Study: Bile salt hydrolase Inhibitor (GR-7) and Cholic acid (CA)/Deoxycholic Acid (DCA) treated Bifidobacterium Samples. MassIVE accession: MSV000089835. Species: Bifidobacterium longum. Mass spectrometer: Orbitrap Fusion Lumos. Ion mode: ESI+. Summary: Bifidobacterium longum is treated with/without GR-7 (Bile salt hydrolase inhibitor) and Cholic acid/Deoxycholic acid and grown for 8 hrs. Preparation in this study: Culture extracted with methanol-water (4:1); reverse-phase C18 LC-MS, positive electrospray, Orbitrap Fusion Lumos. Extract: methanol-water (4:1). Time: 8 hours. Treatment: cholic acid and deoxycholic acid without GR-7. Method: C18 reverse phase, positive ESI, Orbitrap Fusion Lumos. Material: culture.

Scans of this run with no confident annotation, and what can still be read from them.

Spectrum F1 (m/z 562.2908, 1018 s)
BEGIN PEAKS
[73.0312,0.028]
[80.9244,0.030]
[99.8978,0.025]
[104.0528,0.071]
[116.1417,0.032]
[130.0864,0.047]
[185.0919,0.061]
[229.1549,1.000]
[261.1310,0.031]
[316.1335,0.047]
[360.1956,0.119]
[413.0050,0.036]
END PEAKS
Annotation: Ion C24H44N5O8S+, likely [M+H]+ of C24H43N5O8S; structure open. A better scan would help confirm this.
Assigned peaks: 104.0528 C4H10NS+; 130.0864 C6H12NO2+; 185.0919 C8H13N2O3+; 229.1549 C11H21N2O3+; 360.1956 C16H30N3O4S+

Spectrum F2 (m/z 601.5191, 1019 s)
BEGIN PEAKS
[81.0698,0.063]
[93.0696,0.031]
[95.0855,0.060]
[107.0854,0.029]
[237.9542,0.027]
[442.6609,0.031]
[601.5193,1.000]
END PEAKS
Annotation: Best ion formula, uncertain: C39H69O4+.
Assigned peaks: 81.0698 C6H9+; 93.0696 C7H9+; 95.0855 C7H11+; 107.0854 C8H11+; 601.5193 C39H69O4+ (precursor)

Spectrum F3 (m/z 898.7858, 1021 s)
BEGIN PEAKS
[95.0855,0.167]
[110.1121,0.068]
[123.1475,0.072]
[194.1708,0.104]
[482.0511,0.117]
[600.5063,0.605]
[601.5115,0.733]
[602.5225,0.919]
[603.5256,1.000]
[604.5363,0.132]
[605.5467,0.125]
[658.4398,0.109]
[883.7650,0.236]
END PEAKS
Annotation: Composition C57H104NO6+; not identified further.

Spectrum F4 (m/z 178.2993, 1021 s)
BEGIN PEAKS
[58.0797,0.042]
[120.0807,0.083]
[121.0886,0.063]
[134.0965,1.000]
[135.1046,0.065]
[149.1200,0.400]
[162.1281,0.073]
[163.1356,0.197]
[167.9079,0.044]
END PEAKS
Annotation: Unassigned.

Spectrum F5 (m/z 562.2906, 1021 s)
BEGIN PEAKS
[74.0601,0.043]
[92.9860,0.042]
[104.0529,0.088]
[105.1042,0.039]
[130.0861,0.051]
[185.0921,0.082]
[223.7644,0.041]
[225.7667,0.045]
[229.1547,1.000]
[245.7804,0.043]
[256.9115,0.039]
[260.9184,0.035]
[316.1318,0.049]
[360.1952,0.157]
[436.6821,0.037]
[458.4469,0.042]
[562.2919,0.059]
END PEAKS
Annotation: Ion C24H44N5O8S+, likely [M+H]+ of C24H43N5O8S; structure open. A better scan would help confirm this.
Assigned peaks: 74.0601 C3H8NO+; 104.0529 C4H10NS+; 130.0861 C6H12NO2+; 185.0921 C8H13N2O3+; 229.1547 C11H21N2O3+; 316.1318 C13H22N3O4S+; 360.1952 C16H30N3O4S+; 562.2919 C24H44N5O8S+ (precursor)

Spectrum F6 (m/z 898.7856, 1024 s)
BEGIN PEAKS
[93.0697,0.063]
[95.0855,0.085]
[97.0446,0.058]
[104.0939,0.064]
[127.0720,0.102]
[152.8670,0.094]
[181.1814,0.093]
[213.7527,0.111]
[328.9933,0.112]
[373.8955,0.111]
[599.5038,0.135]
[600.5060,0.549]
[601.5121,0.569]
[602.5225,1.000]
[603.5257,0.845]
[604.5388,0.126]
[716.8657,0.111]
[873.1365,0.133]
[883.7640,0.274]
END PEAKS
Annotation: Composition C57H104NO6+; not identified further.

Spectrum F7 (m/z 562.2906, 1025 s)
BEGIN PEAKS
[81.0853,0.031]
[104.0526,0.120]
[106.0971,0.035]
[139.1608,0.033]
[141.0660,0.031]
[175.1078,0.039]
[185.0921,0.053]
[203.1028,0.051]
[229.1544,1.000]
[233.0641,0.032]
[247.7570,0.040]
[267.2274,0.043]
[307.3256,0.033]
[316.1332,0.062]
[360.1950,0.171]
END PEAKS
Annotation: Ion C24H44N5O8S+, likely [M+H]+ of C24H43N5O8S; structure open.
Assigned peaks: 104.0526 C4H10NS+; 185.0921 C8H13N2O3+; 203.1028 C8H15N2O4+; 229.1544 C11H21N2O3+; 360.1950 C16H30N3O4S+

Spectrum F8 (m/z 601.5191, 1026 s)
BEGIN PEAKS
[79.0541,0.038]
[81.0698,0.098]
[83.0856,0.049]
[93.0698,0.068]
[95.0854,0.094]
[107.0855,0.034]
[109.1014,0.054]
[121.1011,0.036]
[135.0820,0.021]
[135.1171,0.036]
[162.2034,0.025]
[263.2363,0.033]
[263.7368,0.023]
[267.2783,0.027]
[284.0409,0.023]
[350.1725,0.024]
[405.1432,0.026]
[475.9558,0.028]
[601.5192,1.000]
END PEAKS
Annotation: Composition C39H69O4+; not identified further. A better scan would help confirm this.
Assigned peaks: 79.0541 C6H7+; 81.0698 C6H9+; 83.0856 C6H11+; 93.0698 C7H9+; 95.0854 C7H11+; 107.0855 C8H11+; 109.1014 C8H13+; 121.1011 C9H13+; 135.1171 C10H15+; 263.2363 C18H31O+; 601.5192 C39H69O4+ (precursor)

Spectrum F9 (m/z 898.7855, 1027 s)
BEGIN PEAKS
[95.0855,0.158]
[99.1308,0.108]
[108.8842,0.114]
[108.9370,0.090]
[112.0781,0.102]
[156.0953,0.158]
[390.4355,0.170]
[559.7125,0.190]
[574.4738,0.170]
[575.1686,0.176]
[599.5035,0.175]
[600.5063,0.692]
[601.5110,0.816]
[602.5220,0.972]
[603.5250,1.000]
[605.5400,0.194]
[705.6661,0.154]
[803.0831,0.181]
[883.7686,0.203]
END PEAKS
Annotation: Composition C57H104NO6+; not identified further.

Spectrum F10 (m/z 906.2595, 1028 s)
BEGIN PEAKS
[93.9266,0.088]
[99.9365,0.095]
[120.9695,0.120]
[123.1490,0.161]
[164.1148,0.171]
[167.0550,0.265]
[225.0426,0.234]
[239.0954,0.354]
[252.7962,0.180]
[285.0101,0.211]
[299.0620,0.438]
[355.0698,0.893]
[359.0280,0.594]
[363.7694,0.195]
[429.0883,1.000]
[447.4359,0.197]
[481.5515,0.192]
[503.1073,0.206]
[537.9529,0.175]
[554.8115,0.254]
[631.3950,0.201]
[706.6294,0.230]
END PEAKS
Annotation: Reads as siloxane background ion. A better scan would help confirm this.

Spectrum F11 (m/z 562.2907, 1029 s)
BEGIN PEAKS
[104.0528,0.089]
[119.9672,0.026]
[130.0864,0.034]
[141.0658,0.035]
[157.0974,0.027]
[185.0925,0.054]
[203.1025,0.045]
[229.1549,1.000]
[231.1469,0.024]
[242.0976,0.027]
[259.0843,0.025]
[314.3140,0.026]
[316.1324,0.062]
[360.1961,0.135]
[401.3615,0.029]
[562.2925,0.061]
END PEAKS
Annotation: Ion C24H44N5O8S+, likely [M+H]+ of C24H43N5O8S; structure open.
Assigned peaks: 104.0528 C4H10NS+; 185.0925 C8H13N2O3+; 203.1025 C8H15N2O4+; 229.1549 C11H21N2O3+; 316.1324 C13H22N3O4S+; 562.2925 C24H44N5O8S+ (precursor)

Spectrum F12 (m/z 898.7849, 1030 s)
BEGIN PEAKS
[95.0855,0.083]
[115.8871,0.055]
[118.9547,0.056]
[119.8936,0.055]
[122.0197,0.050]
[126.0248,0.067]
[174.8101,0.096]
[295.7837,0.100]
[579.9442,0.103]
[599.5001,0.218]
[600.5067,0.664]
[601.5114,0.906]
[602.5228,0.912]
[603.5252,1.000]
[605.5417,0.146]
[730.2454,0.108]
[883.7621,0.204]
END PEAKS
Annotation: Composition C57H104NO6+; not identified further.

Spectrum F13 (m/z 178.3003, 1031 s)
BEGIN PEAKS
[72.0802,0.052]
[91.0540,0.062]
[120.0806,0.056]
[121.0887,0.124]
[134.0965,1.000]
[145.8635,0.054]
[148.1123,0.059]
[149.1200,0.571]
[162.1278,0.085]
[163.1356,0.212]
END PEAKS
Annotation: Not annotated.

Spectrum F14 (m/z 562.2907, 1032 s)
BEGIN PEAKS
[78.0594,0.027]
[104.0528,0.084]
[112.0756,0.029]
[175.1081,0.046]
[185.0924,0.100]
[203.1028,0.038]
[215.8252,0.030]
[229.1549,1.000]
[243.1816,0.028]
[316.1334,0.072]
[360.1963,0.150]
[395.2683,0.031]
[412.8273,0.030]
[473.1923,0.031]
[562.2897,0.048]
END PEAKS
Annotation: Ion C24H44N5O8S+, likely [M+H]+ of C24H43N5O8S; structure open.
Assigned peaks: 104.0528 C4H10NS+; 175.1081 C7H15N2O3+; 185.0924 C8H13N2O3+; 229.1549 C11H21N2O3+; 562.2897 C24H44N5O8S+ (precursor)

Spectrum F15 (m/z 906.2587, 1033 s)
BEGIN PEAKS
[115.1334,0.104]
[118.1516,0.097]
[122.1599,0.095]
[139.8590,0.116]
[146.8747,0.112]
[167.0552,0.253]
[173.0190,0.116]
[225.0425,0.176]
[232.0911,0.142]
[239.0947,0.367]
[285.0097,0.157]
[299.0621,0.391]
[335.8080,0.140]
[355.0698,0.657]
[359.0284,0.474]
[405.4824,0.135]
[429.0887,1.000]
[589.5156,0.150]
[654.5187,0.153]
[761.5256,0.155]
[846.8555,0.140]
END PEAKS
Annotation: Reads as siloxane background ion. A better scan would help confirm this.

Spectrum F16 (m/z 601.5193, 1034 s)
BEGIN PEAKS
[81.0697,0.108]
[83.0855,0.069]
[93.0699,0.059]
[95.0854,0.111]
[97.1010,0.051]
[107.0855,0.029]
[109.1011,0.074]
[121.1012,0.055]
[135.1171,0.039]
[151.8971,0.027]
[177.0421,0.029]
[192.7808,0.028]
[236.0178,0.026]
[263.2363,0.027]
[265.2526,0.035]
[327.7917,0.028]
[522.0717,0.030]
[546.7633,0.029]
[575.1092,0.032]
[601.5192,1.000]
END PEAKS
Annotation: Ion C39H69O4+, likely [M+H-H2O]+ of C39H70O5; structure open.
Assigned peaks: 81.0697 C6H9+; 83.0855 C6H11+; 93.0699 C7H9+; 95.0854 C7H11+; 97.1010 C7H13+; 107.0855 C8H11+; 109.1011 C8H13+; 121.1012 C9H13+; 135.1171 C10H15+; 263.2363 C18H31O+; 265.2526 C18H33O+; 601.5192 C39H69O4+ (precursor)

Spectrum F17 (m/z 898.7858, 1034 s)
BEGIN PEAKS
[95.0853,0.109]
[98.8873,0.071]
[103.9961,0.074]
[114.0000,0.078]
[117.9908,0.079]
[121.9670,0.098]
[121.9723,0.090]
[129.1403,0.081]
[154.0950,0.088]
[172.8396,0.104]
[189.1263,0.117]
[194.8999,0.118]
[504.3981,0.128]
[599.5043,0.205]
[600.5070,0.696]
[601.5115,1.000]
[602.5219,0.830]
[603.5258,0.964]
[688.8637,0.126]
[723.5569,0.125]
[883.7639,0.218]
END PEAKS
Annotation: Composition C57H104NO6+; not identified further.

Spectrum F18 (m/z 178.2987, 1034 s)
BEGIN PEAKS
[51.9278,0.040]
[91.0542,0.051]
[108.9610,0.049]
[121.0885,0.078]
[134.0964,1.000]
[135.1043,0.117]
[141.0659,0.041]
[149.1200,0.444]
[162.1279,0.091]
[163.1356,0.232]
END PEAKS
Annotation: No confident match or formula.

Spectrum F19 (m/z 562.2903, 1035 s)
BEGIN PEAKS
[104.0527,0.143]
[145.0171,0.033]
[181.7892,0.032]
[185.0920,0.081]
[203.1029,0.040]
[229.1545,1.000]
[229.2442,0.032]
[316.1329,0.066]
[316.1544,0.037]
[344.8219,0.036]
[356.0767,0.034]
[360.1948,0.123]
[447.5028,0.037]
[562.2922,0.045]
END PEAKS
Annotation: Ion C24H44N5O8S+, likely [M+H]+ of C24H43N5O8S; structure open.
Assigned peaks: 104.0527 C4H10NS+; 185.0920 C8H13N2O3+; 203.1029 C8H15N2O4+; 229.1545 C11H21N2O3+; 316.1329 C13H22N3O4S+; 360.1948 C16H30N3O4S+; 562.2922 C24H44N5O8S+ (precursor)
